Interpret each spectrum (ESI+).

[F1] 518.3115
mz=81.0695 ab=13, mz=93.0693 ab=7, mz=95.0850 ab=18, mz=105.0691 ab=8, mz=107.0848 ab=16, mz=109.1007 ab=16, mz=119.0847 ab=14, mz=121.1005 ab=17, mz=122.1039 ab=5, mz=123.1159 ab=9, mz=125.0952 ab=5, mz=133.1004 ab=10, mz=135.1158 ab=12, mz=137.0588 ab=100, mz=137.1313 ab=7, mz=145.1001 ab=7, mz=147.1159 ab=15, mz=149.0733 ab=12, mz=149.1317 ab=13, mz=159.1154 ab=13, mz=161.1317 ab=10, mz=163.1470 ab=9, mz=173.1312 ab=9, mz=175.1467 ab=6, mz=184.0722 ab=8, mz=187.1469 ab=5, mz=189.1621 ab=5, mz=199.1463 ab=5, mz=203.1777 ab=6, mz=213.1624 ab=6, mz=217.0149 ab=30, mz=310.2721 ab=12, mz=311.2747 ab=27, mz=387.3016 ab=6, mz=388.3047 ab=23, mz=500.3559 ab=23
Ion formula probably C26H48NO7S+. The spectrum may be mixed. RT 6.5 min. Energy setting: 27.
Peak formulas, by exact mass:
81.0695 = C6H9+
93.0693 = C7H9+
95.0850 = C7H11+
105.0691 = C8H9+
107.0848 = C8H11+
109.1007 = C8H13+
119.0847 = C9H11+
121.1005 = C9H13+
123.1159 = C9H15+
125.0952 = C8H13O+
133.1004 = C10H13+
135.1158 = C10H15+
137.0588 = C8H9O2+
137.1313 = C10H17+
145.1001 = C11H13+
147.1159 = C11H15+
149.1317 = C11H17+
159.1154 = C12H15+
161.1317 = C12H17+
163.1470 = C12H19+
173.1312 = C13H17+
175.1467 = C13H19+
187.1469 = C14H19+
189.1621 = C14H21+
199.1463 = C15H19+
203.1777 = C15H23+
213.1624 = C16H21+
217.0149 = C8H9O5S+
310.2721 = C19H36NO2+
311.2747 = C20H39S+
388.3047 = C21H42NO5+

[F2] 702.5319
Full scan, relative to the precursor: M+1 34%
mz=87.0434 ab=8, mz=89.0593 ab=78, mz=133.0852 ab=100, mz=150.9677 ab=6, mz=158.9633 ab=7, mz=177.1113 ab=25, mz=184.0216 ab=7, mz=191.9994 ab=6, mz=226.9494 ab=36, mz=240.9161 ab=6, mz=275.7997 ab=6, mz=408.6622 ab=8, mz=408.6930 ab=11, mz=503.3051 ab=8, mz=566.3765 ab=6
Tentatively CCCCCCCCCCCCCOCCOCCOCCOCCOCCOCCOCCOCCOCCOCCOCCO or a related isomer (C35H72O12, [M+NH4]+). Likely class: Organooxygen compounds. RT 6.5 min. Energy setting: 27.
Peak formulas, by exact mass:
87.0434 = C4H7O2+
89.0593 = C4H9O2+
133.0852 = C6H13O3+
177.1113 = C8H17O4+
184.0216 = C7H6NO5+
503.3051 = C22H47O12+
Structure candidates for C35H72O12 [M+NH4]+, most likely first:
CCCCCCCCCCCCCOCCOCCOCCOCCOCCOCCOCCOCCOCCOCCOCCO, p=46%
none of these, p=54%

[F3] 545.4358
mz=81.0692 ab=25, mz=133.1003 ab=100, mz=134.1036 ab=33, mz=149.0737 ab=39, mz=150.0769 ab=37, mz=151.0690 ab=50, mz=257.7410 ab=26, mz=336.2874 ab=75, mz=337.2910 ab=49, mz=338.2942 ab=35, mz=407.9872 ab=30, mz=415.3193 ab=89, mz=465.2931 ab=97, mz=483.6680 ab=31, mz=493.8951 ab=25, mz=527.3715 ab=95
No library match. No confident formula. By mass alone: 133.1003 C10H13+, 81.0692 C6H9+. RT 6.5 min. Energy setting: 27.

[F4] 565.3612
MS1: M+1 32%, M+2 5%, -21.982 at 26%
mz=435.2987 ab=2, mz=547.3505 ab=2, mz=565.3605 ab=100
Ion C29H54N2NaO5S+, likely [M+Na]+ of C29H54N2O5S; structure open. Likely class: Fatty Acyls. Another ion of the same compound would help confirm this. RT 6.6 min. Energy setting: 27.
Peak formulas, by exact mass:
547.3505 = C29H52N2NaO4S+ loss of H2O
565.3605 = C29H54N2NaO5S+ precursor

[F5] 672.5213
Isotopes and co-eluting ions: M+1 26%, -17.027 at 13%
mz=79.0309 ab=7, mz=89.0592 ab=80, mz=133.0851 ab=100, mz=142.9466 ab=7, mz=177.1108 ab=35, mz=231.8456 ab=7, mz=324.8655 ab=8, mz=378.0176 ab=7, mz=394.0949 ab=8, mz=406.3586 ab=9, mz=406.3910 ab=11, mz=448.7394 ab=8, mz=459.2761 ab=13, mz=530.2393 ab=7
Ion C34H74NO11+, likely [M+NH4]+ of C34H70O11; structure open. Likely class: Organooxygen compounds. RT 6.5 min. Energy setting: 27.
Peak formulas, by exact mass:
89.0592 = C4H9O2+
133.0851 = C6H13O3+
177.1108 = C8H17O4+
459.2761 = C20H43O11+
Structure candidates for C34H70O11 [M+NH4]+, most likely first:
CCCCCCCCCCCCCCOCCOCCOCCOCCOCCOCCOCCOCCOCCOCCO, p=28%
CCCCCCCCCCCCC(C)OCCOCCOCCOCCOCCOCCOCCOCCOCCOCCO (in silico), p=5%
none of these, p=67%

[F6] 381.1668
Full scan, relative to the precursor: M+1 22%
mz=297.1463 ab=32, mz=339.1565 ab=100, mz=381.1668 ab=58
Ion formula probably C23H25O5+. A better scan would help confirm this. RT 6.5 min. Energy setting: 27.
Peak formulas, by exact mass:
297.1463 = C19H21O3+ loss of C4H4O2
339.1565 = C21H23O4+ loss of C2H2O
381.1668 = C23H25O5+ precursor

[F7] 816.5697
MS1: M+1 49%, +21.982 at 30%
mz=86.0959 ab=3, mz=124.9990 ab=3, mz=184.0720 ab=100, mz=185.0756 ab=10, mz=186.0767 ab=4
Likely the lipid PC 36:3;O2 (C44H82NO10P, [M+H]+). RT 6.5 min. Energy setting: 27.
Peak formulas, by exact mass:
184.0720 = C5H15NO4P+

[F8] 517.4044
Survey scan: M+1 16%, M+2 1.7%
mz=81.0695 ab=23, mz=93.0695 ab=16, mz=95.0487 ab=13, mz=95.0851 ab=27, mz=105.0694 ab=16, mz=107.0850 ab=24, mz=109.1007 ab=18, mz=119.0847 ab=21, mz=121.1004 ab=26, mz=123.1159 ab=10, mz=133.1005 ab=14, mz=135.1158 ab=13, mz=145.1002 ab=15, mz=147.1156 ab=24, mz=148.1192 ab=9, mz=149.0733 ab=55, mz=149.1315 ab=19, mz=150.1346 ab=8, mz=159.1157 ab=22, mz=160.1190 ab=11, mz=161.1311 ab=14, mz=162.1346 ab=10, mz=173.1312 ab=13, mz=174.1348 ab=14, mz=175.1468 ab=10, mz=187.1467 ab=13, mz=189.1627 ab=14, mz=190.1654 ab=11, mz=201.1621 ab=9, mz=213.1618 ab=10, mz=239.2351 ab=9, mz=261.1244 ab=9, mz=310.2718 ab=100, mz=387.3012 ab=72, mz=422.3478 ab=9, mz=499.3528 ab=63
Ion formula probably C32H54NO4+. What was isolated is the M+1 isotope of that ion. RT 6.5 min. Energy setting: 27.

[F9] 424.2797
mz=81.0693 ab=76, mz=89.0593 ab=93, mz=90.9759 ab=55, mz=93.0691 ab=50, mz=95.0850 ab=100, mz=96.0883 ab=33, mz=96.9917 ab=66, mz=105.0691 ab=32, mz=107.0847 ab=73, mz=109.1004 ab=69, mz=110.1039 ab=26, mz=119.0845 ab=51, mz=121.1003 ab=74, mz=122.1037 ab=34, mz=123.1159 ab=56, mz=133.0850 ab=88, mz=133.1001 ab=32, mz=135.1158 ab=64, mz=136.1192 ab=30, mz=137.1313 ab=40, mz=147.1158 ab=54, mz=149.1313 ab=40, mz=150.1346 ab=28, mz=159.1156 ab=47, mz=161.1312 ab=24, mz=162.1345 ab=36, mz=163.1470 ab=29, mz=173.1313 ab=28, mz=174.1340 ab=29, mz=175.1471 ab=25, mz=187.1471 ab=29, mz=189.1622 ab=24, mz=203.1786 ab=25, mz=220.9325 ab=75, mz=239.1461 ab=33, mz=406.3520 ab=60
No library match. Tentative formulas, best first: C22H38N3O5+, score 0.19. By mass alone: 147.1158 C11H15+, 135.1158 C10H15+, 123.1159 C9H15+, 121.1003 C9H13+, 109.1004 C8H13+, 107.0847 C8H11+, 105.0691 C8H9+, 95.0850 C7H11+, 89.0593 C4H9O2+, 81.0693 C6H9+. Possible markers: 89.0593 (polyethylene glycol unit). The spectrum may be mixed. RT 6.5 min. Energy setting: 27.

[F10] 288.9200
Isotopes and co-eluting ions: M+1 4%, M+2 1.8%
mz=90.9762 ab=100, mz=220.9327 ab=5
Reads as inorganic or metal-containing ion. RT 6.6 min. Energy setting: 27.

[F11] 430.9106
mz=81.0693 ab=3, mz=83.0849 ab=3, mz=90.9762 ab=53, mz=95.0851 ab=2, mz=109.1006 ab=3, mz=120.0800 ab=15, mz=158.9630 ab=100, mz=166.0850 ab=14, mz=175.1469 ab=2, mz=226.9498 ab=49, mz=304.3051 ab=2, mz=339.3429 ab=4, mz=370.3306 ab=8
Reads as inorganic or metal-containing ion. The spectrum may be mixed. RT 6.5 min. Energy setting: 27.

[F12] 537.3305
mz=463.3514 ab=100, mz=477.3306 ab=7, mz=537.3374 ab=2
Ion formula probably C32H50KO4+. Another ion of the same compound would help confirm this. The spectrum may be mixed. RT 6.5 min. Energy setting: 27.
Peak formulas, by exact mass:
463.3514 = C32H47O2+ loss of H3KO2
537.3374 = C32H50KO4+ precursor

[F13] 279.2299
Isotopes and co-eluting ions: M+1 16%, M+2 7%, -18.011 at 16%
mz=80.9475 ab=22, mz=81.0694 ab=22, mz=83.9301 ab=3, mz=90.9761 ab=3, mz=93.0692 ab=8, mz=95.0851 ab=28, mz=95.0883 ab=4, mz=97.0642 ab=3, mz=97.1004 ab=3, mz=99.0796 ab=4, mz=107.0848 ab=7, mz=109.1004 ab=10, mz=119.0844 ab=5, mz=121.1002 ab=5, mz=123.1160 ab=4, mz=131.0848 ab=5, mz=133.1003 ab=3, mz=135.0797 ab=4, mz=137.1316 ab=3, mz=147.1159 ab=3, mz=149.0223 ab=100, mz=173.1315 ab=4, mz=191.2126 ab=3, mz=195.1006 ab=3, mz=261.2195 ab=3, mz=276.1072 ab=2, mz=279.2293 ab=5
The ion is C18H31O2+. Some main peaks are unassigned, so the spectrum may be mixed. RT 6.5 min. Energy setting: 27.

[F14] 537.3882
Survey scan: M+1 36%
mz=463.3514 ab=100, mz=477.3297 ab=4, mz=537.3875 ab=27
Ion formula probably C33H54NaO4+. RT 6.6 min. Energy setting: 27.
Peak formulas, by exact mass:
477.3297 = C30H46NaO3+ loss of C3H8O
537.3875 = C33H54NaO4+ precursor

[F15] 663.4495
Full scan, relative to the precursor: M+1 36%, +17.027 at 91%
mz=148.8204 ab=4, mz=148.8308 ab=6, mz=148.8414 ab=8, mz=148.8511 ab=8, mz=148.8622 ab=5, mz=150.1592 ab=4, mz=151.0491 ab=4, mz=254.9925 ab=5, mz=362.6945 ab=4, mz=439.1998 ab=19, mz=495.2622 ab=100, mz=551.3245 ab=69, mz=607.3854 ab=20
Likely Tris(2,4-di-tert-butylphenyl)phosphate, CC(C)(C)c1ccc(OP(=O)(Oc2ccc(C(C)(C)C)cc2C(C)(C)C)Oc2ccc(C(C)(C)C)cc2C(C)(C)C)c(C(C)(C)C)c1 or a close isomer (C42H63O4P, [M+H]+). Likely class: Organic phosphoric acids and derivatives. RT 6.5 min. Energy setting: 27.
Peak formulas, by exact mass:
439.1998 = C26H32O4P+
495.2622 = C30H40O4P+
551.3245 = C34H48O4P+
607.3854 = C38H56O4P+ loss of C4H8
Structure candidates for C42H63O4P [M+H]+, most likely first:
Tris(2,4-di-tert-butylphenyl)phosphate, CC(C)(C)c1ccc(OP(=O)(Oc2ccc(C(C)(C)C)cc2C(C)(C)C)Oc2ccc(C(C)(C)C)cc2C(C)(C)C)c(C(C)(C)C)c1, p=39%
tris(3,5-ditert-butylphenyl) phosphate, CC(C)(C)c1cc(OP(=O)(Oc2cc(C(C)(C)C)cc(C(C)(C)C)c2)Oc2cc(C(C)(C)C)cc(C(C)(C)C)c2)cc(C(C)(C)C)c1, p=4%
none of these, p=57%

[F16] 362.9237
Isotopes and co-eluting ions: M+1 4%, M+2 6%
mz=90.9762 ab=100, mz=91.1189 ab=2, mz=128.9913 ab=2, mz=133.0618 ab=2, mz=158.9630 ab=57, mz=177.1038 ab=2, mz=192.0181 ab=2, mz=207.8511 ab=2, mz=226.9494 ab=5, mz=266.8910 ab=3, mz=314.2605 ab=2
Likely salt cluster ion: C5H5O10Na6+. RT 6.5 min. Energy setting: 27.

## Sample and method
Source: Helicoverpa armigera
MS platform: Thermo Fusion Tribrid Orbitrap
Study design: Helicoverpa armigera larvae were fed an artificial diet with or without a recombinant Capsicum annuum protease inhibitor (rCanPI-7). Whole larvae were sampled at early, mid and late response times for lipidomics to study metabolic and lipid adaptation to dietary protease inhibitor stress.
Medium: artificial diet
Material: whole larvae
Method: positive mode
Time: mid response (12-24 h)
Treatment: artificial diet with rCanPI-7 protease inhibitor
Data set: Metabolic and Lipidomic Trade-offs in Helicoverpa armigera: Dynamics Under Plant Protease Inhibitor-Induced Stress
